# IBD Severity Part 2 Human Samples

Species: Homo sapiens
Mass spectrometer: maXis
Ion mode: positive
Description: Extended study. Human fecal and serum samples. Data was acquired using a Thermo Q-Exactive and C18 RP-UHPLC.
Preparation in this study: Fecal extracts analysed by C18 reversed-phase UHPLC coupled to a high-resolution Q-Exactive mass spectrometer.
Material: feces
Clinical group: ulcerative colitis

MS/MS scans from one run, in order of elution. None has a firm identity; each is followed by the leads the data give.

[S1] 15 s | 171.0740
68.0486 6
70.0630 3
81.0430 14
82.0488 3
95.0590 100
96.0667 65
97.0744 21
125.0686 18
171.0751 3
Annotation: Tentatively 1-methyl-5-imidazolelactic acid, Cn1cncc1CC(O)C(=O)O (C7H10N2O3, [M+H]+). Class: Azoles. Estimated probability 0.63.
Fragment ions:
m/z 68.0486 C4H6N+
m/z 81.0430 C4H5N2+ (loss of C3H6O3)
m/z 95.0590 C5H7N2+ (loss of C2H4O3)
m/z 97.0744 C5H9N2+ (loss of C2H2O3)
m/z 125.0686 C6H9N2O+ (loss of CH2O2)
m/z 171.0751 C7H11N2O3+ (precursor)
Ranked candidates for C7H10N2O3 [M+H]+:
1-methyl-5-imidazolelactic acid, Cn1cncc1CC(O)C(=O)O 0.63
2-hydroxy-3-(1-methylimidazol-4-yl)propanoic acid, Cn1cnc(CC(O)C(=O)O)c1 0.07
not listed 0.30

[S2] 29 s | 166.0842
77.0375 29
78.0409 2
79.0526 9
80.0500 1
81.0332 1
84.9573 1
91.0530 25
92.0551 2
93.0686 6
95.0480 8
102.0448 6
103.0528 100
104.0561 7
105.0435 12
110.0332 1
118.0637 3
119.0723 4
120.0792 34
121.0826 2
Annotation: Tentatively Phenylalanine, NC(Cc1ccccc1)C(=O)O (C9H11NO2, [M+H]+). Estimated probability 0.67.
Fragment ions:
m/z 77.0375 C6H5+ (loss of C3H7NO2)
m/z 79.0526 C6H7+ (loss of C3H5NO2)
m/z 91.0530 C7H7+ (loss of C2H5NO2)
m/z 93.0686 C7H9+ (loss of C2H3NO2)
m/z 95.0480 C6H7O+ (loss of C3H5NO)
m/z 103.0528 C8H7+ (loss of CH5NO2)
m/z 120.0792 C8H10N+ (loss of CH2O2)
Ranked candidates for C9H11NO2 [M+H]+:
Phenylalanine, NC(Cc1ccccc1)C(=O)O 0.67
not listed 0.33

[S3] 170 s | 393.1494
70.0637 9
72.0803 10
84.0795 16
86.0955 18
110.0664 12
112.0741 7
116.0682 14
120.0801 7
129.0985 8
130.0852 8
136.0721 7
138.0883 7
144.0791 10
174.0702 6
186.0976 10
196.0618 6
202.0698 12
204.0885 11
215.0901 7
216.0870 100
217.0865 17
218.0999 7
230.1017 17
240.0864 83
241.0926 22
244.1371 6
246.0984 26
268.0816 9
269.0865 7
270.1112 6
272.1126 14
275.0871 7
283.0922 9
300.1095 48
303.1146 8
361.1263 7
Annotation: Likely formula C16H20N6O6 ([M+H]+, ion C16H21N6O6+). This scan alone may not settle the call. Estimated probability 0.77.
Fragment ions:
m/z 70.0637 C4H8N+
m/z 72.0803 C4H10N+
m/z 84.0795 C5H10N+
m/z 86.0955 C5H12N+
m/z 112.0741 C6H10NO+
m/z 120.0801 C8H10N+
m/z 130.0852 C6H12NO2+
m/z 144.0791 C10H10N+
m/z 186.0976 C6H12N5O2+
m/z 204.0885 C11H12N2O2+•
m/z 240.0864 C12H10N5O+
m/z 246.0984 C13H14N2O3+•
m/z 269.0865 C10H13N4O5+
m/z 272.1126 C13H14N5O2+
m/z 283.0922 C13H11N6O2+
Ranked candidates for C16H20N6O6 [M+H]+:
COC(=O)NC(C(=O)OC)C(O)Cc1c(C)nc2n(C)c3nc[nH]c3c(=O)n12 0.39
not listed 0.61

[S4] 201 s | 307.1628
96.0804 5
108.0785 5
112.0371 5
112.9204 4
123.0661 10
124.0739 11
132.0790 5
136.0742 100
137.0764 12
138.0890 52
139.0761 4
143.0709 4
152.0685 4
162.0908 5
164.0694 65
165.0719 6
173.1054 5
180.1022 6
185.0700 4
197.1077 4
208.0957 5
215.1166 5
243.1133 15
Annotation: Ion formula probably C16H23N2O4+. This scan alone may not settle the call. Estimated probability 0.88.
Fragment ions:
m/z 96.0804 C6H10N+
m/z 112.0371 C5H6NO2+
m/z 124.0739 C7H10NO+
m/z 132.0790 C9H10N+
m/z 136.0742 C8H10NO+
m/z 138.0890 C8H12NO+
m/z 162.0908 C10H12NO+
m/z 164.0694 C9H10NO2+
m/z 173.1054 C11H13N2+
m/z 208.0957 C11H14NO3+ (loss of C5H9NO)
m/z 215.1166 C13H15N2O+ (loss of C3H8O3)

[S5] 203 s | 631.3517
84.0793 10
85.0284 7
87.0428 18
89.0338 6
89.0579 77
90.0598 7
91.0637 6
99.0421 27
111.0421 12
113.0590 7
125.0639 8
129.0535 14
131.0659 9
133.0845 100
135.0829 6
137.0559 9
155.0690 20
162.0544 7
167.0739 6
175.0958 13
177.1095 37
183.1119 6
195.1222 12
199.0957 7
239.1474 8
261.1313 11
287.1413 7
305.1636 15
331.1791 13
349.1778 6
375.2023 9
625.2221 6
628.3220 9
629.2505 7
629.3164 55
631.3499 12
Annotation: Likely formula C28H54O15 ([M+H]+, ion C28H55O15+). Estimated probability 0.71.
Fragment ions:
m/z 85.0284 C4H5O2+
m/z 87.0428 C4H7O2+
m/z 89.0579 C4H9O2+
m/z 99.0421 C5H7O2+
m/z 111.0421 C6H7O2+
m/z 113.0590 C6H9O2+
m/z 129.0535 C6H9O3+
m/z 133.0845 C6H13O3+
m/z 155.0690 C8H11O3+
m/z 175.0958 C8H15O4+
m/z 177.1095 C8H17O4+
m/z 195.1222 C8H19O5+
m/z 199.0957 C10H15O4+
m/z 239.1474 C10H23O6+
m/z 261.1313 C12H21O6+
m/z 287.1413 C21H19O+
m/z 631.3499 C28H55O15+ (precursor)
Ranked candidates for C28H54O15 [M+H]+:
OCCOCCOCCOCCOCCOCCOC1COC2C(OCCOCCOCCOCCOCCO)COC12 (in silico) 0.05
O=C(O)CCCCC(=O)OCCOCCOCCOCCOCCOCCOCCOCCOCCOCCOCCO 0.04
O=C(CCCCC(=O)OCCOCCOCCOCCOCCOCCO)OCCOCCOCCOCCOCCO (in silico) 0.03
not listed 0.88

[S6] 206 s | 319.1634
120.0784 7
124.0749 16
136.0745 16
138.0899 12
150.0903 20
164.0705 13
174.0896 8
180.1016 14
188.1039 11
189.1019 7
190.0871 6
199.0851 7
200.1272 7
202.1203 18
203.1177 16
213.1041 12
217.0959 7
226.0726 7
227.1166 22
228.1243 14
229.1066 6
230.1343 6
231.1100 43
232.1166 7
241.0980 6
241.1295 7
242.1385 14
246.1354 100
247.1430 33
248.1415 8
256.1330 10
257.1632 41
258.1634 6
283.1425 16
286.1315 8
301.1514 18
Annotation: Ion formula probably C17H23N2O4+. Estimated probability 0.71.
Fragment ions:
m/z 120.0784 C8H10N+
m/z 124.0749 C7H10NO+
m/z 136.0745 C8H10NO+
m/z 138.0899 C8H12NO+
m/z 150.0903 C9H12NO+
m/z 174.0896 C11H12NO+
m/z 188.1039 C12H14NO+
m/z 189.1019 C11H13N2O+
m/z 199.0851 C12H11N2O+
m/z 200.1272 C10H18NO3+
m/z 202.1203 C13H16NO+
m/z 217.0959 C12H13N2O2+
m/z 227.1166 C14H15N2O+ (loss of C3H8O3)
m/z 228.1243 C14H16N2O+•
m/z 231.1100 C13H15N2O2+ (loss of C4H8O2)
m/z 241.1295 C15H17N2O+ (loss of C2H6O3)
m/z 242.1385 C15H18N2O+•
m/z 246.1354 C14H18N2O2+•
m/z 247.1430 C14H19N2O2+ (loss of C3H4O2)
m/z 257.1632 C16H21N2O+ (loss of CH2O3)
m/z 283.1425 C17H19N2O2+ (loss of 2 H2O)
m/z 301.1514 C17H21N2O3+ (loss of H2O)

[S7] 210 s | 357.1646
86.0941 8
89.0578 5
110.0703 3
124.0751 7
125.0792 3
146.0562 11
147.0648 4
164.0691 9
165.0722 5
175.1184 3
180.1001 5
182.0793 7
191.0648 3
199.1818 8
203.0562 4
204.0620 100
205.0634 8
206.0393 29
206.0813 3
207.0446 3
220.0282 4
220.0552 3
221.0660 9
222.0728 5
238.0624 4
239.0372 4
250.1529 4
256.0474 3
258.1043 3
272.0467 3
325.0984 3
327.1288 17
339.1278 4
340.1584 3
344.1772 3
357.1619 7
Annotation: Low-mass fragments fit 124.0751 C7H10NO+, 89.0578 C4H9O2+.

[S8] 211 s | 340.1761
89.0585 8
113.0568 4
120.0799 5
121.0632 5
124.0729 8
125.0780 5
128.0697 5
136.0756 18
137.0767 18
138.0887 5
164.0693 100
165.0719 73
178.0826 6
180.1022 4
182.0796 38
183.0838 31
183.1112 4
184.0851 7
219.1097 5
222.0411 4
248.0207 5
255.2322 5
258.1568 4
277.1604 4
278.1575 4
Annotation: Low-mass fragments fit 136.0756 C8H10NO+, 120.0799 C8H10N+, 89.0585 C4H9O2+. Ranked ion formulas (unconfirmed): C14H30NO6S+ 0.12.

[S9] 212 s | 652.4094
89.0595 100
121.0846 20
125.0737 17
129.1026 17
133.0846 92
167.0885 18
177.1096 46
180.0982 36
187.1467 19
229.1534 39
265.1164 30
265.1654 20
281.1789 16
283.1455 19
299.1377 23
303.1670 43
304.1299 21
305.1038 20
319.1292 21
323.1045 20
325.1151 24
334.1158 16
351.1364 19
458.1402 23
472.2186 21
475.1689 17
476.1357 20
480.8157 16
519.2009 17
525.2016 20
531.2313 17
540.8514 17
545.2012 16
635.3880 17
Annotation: Ion formula probably C28H62NO15+. Estimated probability 0.76.
Fragment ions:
m/z 89.0595 C4H9O2+
m/z 121.0846 C5H13O3+
m/z 133.0846 C6H13O3+
m/z 167.0885 C6H15O5+
m/z 177.1096 C8H17O4+
m/z 187.1467 C14H19+
m/z 265.1654 C15H23NO3+•
m/z 283.1455 C22H19+
m/z 304.1299 C20H18NO2+
m/z 305.1038 C9H21O11+
m/z 319.1292 C21H19O3+

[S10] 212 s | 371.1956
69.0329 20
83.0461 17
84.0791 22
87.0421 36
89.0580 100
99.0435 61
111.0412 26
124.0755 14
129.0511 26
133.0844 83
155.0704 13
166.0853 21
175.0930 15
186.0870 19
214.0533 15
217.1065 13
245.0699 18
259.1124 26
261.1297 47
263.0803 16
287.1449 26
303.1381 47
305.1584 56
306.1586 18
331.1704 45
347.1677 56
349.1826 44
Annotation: Low-mass fragments fit 124.0755 C7H10NO+, 89.0580 C4H9O2+, 87.0421 C4H7O2+, 84.0791 C5H10N+.

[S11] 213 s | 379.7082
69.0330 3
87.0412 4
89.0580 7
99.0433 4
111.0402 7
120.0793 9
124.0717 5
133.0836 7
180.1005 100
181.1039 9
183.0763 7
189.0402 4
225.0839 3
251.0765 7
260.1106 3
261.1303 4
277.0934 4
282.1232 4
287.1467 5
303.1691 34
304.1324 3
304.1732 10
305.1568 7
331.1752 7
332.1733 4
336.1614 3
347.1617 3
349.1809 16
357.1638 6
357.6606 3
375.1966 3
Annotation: Low-mass fragments fit 120.0793 C8H10N+, 89.0580 C4H9O2+.

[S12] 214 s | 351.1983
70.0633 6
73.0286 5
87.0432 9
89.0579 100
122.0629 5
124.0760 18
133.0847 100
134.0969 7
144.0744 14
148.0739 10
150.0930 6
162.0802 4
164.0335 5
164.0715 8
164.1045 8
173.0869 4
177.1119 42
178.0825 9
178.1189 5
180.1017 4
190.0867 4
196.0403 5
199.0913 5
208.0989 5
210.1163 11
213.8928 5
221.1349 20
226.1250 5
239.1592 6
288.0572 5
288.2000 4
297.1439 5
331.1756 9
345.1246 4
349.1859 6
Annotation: Low-mass fragments fit 144.0744 C5H10N3O2+, 89.0579 C4H9O2+, 87.0432 C4H7O2+, 70.0633 C4H8N+.

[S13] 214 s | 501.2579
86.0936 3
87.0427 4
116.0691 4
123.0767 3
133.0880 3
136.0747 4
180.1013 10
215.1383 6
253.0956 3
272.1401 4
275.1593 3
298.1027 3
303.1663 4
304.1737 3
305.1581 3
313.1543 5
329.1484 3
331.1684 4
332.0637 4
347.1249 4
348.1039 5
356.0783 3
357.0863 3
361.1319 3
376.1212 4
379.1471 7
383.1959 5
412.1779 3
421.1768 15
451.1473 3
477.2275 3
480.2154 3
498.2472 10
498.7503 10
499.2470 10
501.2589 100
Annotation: Low-mass fragments fit 116.0691 C5H10NO2+, 87.0427 C4H7O2+.

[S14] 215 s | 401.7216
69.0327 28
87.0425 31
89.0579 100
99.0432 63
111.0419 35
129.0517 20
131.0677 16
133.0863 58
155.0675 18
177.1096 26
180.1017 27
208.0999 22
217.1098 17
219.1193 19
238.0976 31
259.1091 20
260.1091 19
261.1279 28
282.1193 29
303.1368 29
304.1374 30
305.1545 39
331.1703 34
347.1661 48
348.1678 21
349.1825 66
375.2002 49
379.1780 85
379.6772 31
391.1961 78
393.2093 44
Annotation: Low-mass fragments fit 89.0579 C4H9O2+, 87.0425 C4H7O2+.

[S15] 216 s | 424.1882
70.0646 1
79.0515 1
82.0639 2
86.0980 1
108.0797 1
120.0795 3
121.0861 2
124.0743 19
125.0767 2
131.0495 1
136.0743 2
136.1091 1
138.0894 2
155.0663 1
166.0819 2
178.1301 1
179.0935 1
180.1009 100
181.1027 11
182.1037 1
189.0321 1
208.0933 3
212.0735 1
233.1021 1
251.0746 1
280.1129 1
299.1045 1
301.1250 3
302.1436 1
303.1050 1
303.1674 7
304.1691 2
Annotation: Ranked ion formulas (unconfirmed): C20H30N3O5S+ 0.16.

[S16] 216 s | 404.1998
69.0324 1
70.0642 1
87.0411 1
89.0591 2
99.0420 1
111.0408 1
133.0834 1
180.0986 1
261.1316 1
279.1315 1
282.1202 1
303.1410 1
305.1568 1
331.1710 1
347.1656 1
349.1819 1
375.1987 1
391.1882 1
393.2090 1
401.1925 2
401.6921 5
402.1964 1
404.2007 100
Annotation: Low-mass fragments fit 89.0591 C4H9O2+, 70.0642 C4H8N+.
